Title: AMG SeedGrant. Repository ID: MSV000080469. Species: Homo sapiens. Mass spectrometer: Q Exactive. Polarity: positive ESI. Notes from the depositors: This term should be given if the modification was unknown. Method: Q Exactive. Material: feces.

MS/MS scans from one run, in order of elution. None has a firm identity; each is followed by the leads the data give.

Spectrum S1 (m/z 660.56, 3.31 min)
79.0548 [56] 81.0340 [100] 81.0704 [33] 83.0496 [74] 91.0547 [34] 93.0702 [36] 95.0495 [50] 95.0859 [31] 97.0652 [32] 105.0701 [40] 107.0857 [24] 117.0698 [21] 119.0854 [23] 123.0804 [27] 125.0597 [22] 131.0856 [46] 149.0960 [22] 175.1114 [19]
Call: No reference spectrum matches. Formula: undetermined. Low-mass fragments fit 131.0856 C10H11+, 119.0854 C9H11+, 117.0698 C9H9+, 107.0857 C8H11+, 105.0701 C8H9+, 95.0859 C7H11+, 93.0702 C7H9+, 91.0547 C7H7+, 81.0704 C6H9+, 79.0548 C6H7+. Commonly read as 91.0547 (benzyl or tropylium), though other structures fit.

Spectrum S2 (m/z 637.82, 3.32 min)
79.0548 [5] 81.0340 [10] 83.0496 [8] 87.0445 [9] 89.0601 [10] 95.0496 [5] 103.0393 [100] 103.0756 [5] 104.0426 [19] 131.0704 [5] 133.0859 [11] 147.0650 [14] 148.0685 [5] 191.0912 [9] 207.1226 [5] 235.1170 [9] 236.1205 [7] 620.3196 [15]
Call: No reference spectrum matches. Formula: undetermined. Low-mass fragments fit 103.0393 C4H7O3+, 89.0601 C4H9O2+, 87.0445 C4H7O2+.

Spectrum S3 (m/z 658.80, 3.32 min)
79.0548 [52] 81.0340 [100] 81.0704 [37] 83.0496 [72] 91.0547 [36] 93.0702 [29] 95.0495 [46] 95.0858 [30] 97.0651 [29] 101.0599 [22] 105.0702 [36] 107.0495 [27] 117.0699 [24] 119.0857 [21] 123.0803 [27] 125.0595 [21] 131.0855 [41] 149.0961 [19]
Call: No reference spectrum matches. Formula: undetermined. Low-mass fragments fit 131.0855 C10H11+, 119.0857 C9H11+, 117.0699 C9H9+, 105.0702 C8H9+, 95.0858 C7H11+, 93.0702 C7H9+, 91.0547 C7H7+, 81.0704 C6H9+, 79.0548 C6H7+. Commonly read as 91.0547 (benzyl or tropylium), though other structures fit.

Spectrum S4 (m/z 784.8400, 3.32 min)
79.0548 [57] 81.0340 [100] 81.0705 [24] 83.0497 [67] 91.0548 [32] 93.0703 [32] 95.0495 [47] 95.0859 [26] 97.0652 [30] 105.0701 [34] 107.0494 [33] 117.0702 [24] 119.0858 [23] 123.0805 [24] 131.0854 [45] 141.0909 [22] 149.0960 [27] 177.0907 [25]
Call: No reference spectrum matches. Formula: undetermined. Low-mass fragments fit 131.0854 C10H11+, 119.0858 C9H11+, 117.0702 C9H9+, 105.0701 C8H9+, 95.0859 C7H11+, 93.0703 C7H9+, 91.0548 C7H7+, 83.0497 C5H7O+, 81.0705 C6H9+, 79.0548 C6H7+. Commonly read as 91.0548 (benzyl or tropylium), though other structures fit.

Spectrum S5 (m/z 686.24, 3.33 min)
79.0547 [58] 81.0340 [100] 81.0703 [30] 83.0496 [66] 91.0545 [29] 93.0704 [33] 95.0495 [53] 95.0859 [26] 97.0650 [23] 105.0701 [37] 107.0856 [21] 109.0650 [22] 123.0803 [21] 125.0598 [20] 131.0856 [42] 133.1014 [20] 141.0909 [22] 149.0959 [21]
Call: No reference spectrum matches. Formula: undetermined. Low-mass fragments fit 133.1014 C10H13+, 131.0856 C10H11+, 107.0856 C8H11+, 105.0701 C8H9+, 95.0859 C7H11+, 93.0704 C7H9+, 91.0545 C7H7+, 81.0703 C6H9+, 79.0547 C6H7+. Commonly read as 91.0545 (benzyl or tropylium), though other structures fit.

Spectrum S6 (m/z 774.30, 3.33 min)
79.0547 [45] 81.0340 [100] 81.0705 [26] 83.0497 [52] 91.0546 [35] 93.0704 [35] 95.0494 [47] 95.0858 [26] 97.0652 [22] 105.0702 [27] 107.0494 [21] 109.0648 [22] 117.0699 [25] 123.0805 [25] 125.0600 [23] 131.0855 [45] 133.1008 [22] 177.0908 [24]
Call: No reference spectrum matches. Formula: undetermined. Low-mass fragments fit 133.1008 C10H13+, 131.0855 C10H11+, 117.0699 C9H9+, 105.0702 C8H9+, 95.0858 C7H11+, 93.0704 C7H9+, 91.0546 C7H7+, 81.0705 C6H9+, 79.0547 C6H7+. Commonly read as 91.0546 (benzyl or tropylium), though other structures fit.

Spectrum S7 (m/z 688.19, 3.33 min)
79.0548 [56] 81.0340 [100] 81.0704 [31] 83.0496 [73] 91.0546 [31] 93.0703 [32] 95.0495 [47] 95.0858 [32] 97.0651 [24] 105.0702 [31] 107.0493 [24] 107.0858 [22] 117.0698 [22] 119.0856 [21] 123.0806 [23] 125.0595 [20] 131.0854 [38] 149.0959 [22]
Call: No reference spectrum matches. Formula: undetermined. Low-mass fragments fit 131.0854 C10H11+, 119.0856 C9H11+, 117.0698 C9H9+, 107.0858 C8H11+, 105.0702 C8H9+, 95.0858 C7H11+, 93.0703 C7H9+, 91.0546 C7H7+, 81.0704 C6H9+, 79.0548 C6H7+. Commonly read as 91.0546 (benzyl or tropylium), though other structures fit.

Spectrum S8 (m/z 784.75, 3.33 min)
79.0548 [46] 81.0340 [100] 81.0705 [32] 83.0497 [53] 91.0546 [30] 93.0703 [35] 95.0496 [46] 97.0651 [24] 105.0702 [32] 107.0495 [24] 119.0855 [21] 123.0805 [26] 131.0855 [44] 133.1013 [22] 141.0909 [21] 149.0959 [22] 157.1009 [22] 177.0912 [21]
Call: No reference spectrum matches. Formula: undetermined. Low-mass fragments fit 157.1009 C12H13+, 133.1013 C10H13+, 131.0855 C10H11+, 119.0855 C9H11+, 105.0702 C8H9+, 93.0703 C7H9+, 91.0546 C7H7+, 81.0705 C6H9+, 79.0548 C6H7+. Commonly read as 91.0546 (benzyl or tropylium), though other structures fit.
